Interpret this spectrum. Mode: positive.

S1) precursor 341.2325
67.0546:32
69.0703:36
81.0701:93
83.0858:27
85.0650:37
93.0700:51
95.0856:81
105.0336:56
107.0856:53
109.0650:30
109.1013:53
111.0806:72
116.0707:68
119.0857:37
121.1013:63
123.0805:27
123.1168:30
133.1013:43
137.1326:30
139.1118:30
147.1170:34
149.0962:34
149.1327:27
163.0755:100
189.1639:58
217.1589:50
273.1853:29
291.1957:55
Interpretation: Small ions: 116.0707 C5H10NO2+, 111.0806 C7H11O+, 109.1013 C8H13+, 107.0856 C8H11+, 95.0856 C7H11+, 93.0700 C7H9+, 85.0650 C5H9O+, 81.0701 C6H9+. No formula scored well. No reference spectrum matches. RT 241 s.

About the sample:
Sample origin: Mus musculus
Acquired on: Q Exactive
Preparation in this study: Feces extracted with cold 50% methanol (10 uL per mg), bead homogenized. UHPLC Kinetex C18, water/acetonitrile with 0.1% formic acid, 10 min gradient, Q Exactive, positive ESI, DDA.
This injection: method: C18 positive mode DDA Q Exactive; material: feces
Study: Maternal Infant Mouse Antibiotics
